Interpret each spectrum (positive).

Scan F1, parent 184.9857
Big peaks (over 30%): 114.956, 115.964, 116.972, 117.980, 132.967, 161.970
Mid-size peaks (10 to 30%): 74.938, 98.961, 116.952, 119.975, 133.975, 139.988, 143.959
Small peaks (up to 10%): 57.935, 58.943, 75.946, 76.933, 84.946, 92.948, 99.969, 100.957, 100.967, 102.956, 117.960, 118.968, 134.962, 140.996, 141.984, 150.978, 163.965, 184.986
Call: Likely inorganic or metal-containing ion. Estimated probability 0.80. Retention time: 395 s.

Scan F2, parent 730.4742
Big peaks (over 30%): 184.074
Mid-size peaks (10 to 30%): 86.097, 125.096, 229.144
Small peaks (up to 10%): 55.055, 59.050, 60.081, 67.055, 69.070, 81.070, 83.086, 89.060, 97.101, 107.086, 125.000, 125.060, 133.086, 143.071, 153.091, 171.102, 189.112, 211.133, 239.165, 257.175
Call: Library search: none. No formula scored well. Low-mass fragments fit 171.102 C9H15O3+, 153.091 C9H13O2+, 125.096 C8H13O+, 97.101 C7H13+, 86.097 C5H12N+, 69.070 C5H9+. Retention time: 411 s.

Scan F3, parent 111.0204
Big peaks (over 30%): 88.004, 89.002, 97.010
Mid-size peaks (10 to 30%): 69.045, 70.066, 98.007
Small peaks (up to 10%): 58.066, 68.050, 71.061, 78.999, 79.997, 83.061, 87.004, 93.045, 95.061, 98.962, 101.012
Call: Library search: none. No formula scored well. Retention time: 404 s.

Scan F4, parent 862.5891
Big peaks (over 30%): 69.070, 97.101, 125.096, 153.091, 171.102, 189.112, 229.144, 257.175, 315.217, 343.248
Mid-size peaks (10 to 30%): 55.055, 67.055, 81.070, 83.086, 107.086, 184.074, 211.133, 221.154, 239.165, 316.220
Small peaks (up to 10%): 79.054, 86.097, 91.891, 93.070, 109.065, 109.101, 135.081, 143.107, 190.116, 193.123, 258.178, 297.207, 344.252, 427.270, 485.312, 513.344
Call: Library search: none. No formula scored well. Low-mass fragments fit 171.102 C9H15O3+, 143.107 C8H15O2+, 135.081 C9H11O+, 125.096 C8H13O+, 109.101 C8H13+, 109.065 C7H9O+, 107.086 C8H11+, 97.101 C7H13+, 93.070 C7H9+, 86.097 C5H12N+, 83.086 C6H11+, 81.070 C6H9+, 79.054 C6H7+, 69.070 C5H9+, 67.055 C5H7+, 55.055 C4H7+. Retention time: 394 s.

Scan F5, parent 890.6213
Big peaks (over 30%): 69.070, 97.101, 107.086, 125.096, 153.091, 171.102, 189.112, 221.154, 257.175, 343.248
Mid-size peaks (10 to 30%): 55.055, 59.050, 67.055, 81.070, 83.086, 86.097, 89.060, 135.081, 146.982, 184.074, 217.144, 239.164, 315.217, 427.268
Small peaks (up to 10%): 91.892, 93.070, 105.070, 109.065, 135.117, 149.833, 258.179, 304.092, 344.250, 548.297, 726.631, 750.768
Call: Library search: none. No formula scored well. Low-mass fragments fit 171.102 C9H15O3+, 153.091 C9H13O2+, 135.117 C10H15+, 135.081 C9H11O+, 125.096 C8H13O+, 109.065 C7H9O+, 107.086 C8H11+, 105.070 C8H9+, 97.101 C7H13+, 93.070 C7H9+, 89.060 C4H9O2+, 86.097 C5H12N+, 83.086 C6H11+, 81.070 C6H9+, 69.070 C5H9+, 67.055 C5H7+, 59.050 C3H7O+. Often a marker: 89.060 (polyethylene glycol unit); isomers are possible. Retention time: 412 s.

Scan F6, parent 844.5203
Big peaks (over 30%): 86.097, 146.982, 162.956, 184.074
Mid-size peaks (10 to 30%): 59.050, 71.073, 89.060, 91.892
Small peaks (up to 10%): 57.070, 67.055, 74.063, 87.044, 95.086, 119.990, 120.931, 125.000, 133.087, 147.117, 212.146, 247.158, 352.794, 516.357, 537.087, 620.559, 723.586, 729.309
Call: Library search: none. No formula scored well. Low-mass fragments fit 147.117 C11H15+, 133.087 C6H13O3+, 95.086 C7H11+, 89.060 C4H9O2+, 87.044 C4H7O2+, 86.097 C5H12N+, 67.055 C5H7+, 59.050 C3H7O+, 57.070 C4H9+. Often a marker: 89.060 (polyethylene glycol unit); isomers are possible. Retention time: 405 s.

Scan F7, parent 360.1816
Big peaks (over 30%): 105.034 [C7H5O+], 163.076 [C10H11O2+]
Mid-size peaks (10 to 30%): 164.079
Small peaks (up to 10%): 91.892, 95.086, 99.044
Call: Tentatively Di(propylene glycol) dibenzoate, CC(COCC(C)OC(=O)c1ccccc1)OC(=O)c1ccccc1 (C20H22O5, [M+NH4]+). Class: Benzene and substituted derivatives. Estimated probability 0.62. Retention time: 403 s.
Ranked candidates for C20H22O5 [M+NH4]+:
- Di(propylene glycol) dibenzoate, CC(COCC(C)OC(=O)c1ccccc1)OC(=O)c1ccccc1: 62%
- 2-(2-benzoyloxypropoxy)propyl benzoate, CC(COC(=O)c1ccccc1)OCC(C)OC(=O)c1ccccc1: 14%
- 2-(1-benzoyloxypropan-2-yloxy)propyl benzoate, CC(COC(=O)c1ccccc1)OC(C)COC(=O)c1ccccc1: 6%
- 3-(3-benzoyloxypropoxy)propyl benzoate, O=C(OCCCOCCCOC(=O)c1ccccc1)c1ccccc1: 4%
- other: 14%

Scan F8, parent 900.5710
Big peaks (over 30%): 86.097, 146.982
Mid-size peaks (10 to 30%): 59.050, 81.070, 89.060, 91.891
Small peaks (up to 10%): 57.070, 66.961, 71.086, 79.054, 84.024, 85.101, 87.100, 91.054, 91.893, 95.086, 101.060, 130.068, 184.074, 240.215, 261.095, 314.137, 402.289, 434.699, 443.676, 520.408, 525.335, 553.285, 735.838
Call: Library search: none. No formula scored well. Low-mass fragments fit 101.060 C5H9O2+, 95.086 C7H11+, 91.054 C7H7+, 89.060 C4H9O2+, 86.097 C5H12N+, 85.101 C6H13+, 81.070 C6H9+, 79.054 C6H7+, 71.086 C5H11+, 59.050 C3H7O+, 57.070 C4H9+. Often a marker: 89.060 (polyethylene glycol unit); isomers are possible. Retention time: 408 s.

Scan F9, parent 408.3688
Big peaks (over 30%): 89.060, 133.086, 195.123 [C8H19O5+]
Mid-size peaks (10 to 30%): 151.097 [C6H15O4+]
Small peaks (up to 10%): 57.070 [C4H9+], 69.031, 71.086 [C5H11+], 73.029 [C3H5O2+], 85.101, 87.044, 90.063, 90.977, 91.892, 93.083, 95.086, 97.065, 107.070 [C4H11O3+], 127.050, 149.023, 177.112, 196.126, 210.087, 216.037, 263.006, 297.102, 300.872
Call: [M+NH4]+ of C22H46O5; a weak lead is 2-[2-[2-(2-tetradecoxyethoxy)ethoxy]ethoxy]ethanol, CCCCCCCCCCCCCCOCCOCCOCCOCCO or something close to it. Class: Organooxygen compounds. Estimated probability 0.63. Retention time: 396 s.
Ranked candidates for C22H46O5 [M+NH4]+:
- 2-[2-[2-(2-tetradecoxyethoxy)ethoxy]ethoxy]ethanol, CCCCCCCCCCCCCCOCCOCCOCCOCCO: 63%
- other: 37%

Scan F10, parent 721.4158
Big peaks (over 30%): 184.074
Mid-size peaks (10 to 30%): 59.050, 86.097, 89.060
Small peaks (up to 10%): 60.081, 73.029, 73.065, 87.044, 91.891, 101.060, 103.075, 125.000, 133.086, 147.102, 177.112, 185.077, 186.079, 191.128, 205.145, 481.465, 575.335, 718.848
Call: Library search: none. No formula scored well. Low-mass fragments fit 133.086 C6H13O3+, 89.060 C4H9O2+, 86.097 C5H12N+, 59.050 C3H7O+. Often a marker: 89.060 (polyethylene glycol unit); isomers are possible. Retention time: 402 s.

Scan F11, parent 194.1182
Big peaks (over 30%): 135.044 [C8H7O2+ loss of C3H9N], 135.117 [C10H15+ loss of CHNO2], 194.118 [C11H16NO2+ (precursor)]
Mid-size peaks (10 to 30%): 58.066 [C3H8N+], 60.045 [C2H6NO+], 89.060, 136.121
Small peaks (up to 10%): 59.050, 61.063, 85.946, 87.044, 91.890, 93.070 [C7H9+], 95.086, 107.086 [C8H11+ loss of C3H5NO2], 109.101 [C8H13+ loss of C3H3NO2], 112.861, 133.086, 135.081, 136.047, 152.144, 154.967, 172.978, 176.108, 182.190, 191.195
Call: Tentative composition C11H16NO2+. Estimated probability 0.80. Retention time: 405 s.
Ranked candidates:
- (3-carboxyphenyl)methyl-trimethylazanium, C[N+](C)(C)Cc1cccc(C(=O)O)c1 as [M]+: 30%
- (4-carboxyphenyl)methyl-trimethylazanium, C[N+](C)(C)Cc1ccc(C(=O)O)cc1 as [M]+: 17%
- 1,3-Benzodioxolylbutanamine, CCC(N)Cc1ccc2c(c1)OCO2 as [M+H]+: 7%
- other: 46%

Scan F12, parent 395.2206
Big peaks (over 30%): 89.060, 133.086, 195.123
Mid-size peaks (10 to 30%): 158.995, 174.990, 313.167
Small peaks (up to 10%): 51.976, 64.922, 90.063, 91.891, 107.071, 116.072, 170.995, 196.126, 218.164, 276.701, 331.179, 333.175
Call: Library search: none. No formula scored well. Low-mass fragments fit 133.086 C6H13O3+, 107.071 C4H11O3+, 89.060 C4H9O2+. Often a marker: 133.086 (polyethylene glycol unit), 89.060 (polyethylene glycol unit); isomers are possible. Retention time: 406 s.

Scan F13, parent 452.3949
Big peaks (over 30%): 89.060, 133.086, 239.149 [C10H23O6+]
Mid-size peaks (10 to 30%): 91.891
Small peaks (up to 10%): 90.977, 103.095, 108.895, 126.124, 131.907, 151.097, 155.011, 177.112, 187.898, 240.152, 247.761, 259.037, 387.119, 412.302, 425.719
Call: [M+NH4]+ of C24H50O6; probably CCCCCCCCCCCCCCOCCOCCOCCOCCOCCO or a near isomer. Class: Organooxygen compounds. Estimated probability 0.73. Retention time: 396 s.
Ranked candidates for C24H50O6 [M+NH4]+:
- CCCCCCCCCCCCCCOCCOCCOCCOCCOCCO: 73%
- other: 27%

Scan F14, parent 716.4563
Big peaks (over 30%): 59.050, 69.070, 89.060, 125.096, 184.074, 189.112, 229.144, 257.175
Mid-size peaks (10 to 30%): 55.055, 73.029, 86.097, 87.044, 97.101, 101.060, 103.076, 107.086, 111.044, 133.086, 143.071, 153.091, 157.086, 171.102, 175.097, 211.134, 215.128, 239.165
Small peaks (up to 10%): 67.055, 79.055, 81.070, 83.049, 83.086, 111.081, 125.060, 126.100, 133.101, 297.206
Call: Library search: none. No formula scored well. Low-mass fragments fit 171.102 C9H15O3+, 157.086 C8H13O3+, 153.091 C9H13O2+, 143.071 C7H11O3+, 133.101 C10H13+, 133.086 C6H13O3+, 125.096 C8H13O+, 125.060 C7H9O2+, 111.081 C7H11O+, 111.044 C6H7O2+, 107.086 C8H11+, 103.076 C5H11O2+, 101.060 C5H9O2+, 97.101 C7H13+, 89.060 C4H9O2+, 87.044 C4H7O2+, 86.097 C5H12N+, 83.086 C6H11+, 83.049 C5H7O+, 81.070 C6H9+, 79.055 C6H7+, 73.029 C3H5O2+, 69.070 C5H9+, 67.055 C5H7+, 59.050 C3H7O+, 55.055 C4H7+. Often a marker: 133.086 (polyethylene glycol unit), 89.060 (polyethylene glycol unit); isomers are possible. Retention time: 401 s.

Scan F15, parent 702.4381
Big peaks (over 30%): 184.074 [C5H15NO4P+]
Mid-size peaks (10 to 30%): 86.097 [C5H12N+], 89.060
Small peaks (up to 10%): 59.050 [C3H7O+], 69.070 [C5H9+], 83.086, 87.044 [C4H7O2+], 97.101, 103.075, 125.000 [C2H6O4P+], 125.096 [C8H13O+], 133.086, 171.102, 185.077, 189.112, 229.144, 257.175 [C14H25O4+]
Call: A weak lead: PS 30:3, C36H64NO10P, [M+H]+. Estimated probability 0.51. Retention time: 395 s.

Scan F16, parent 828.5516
Big peaks (over 30%): 86.097 [C5H12N+], 146.982 [C2H5NaO4P+], 184.074
Small peaks (up to 10%): 57.070 [C4H9+], 60.081, 67.055 [C5H7+], 69.070, 71.073, 71.086, 79.054 [C6H7+], 81.070 [C6H9+], 83.086, 87.100, 91.054 [C7H7+], 93.070 [C7H9+], 95.086 [C7H11+], 105.070, 109.101, 117.070, 119.086, 125.000, 131.086
Call: Tentative composition C46H80NNaO8P+. Class: Glycerophospholipids. Estimated probability 0.75. Retention time: 408 s.

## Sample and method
Organism or sample type: Mus musculus
MS platform: Q Exactive
Sample: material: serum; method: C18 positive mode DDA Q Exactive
Project: Maternal Infant Mouse Antibiotics
Keywords: antibiotics, milk
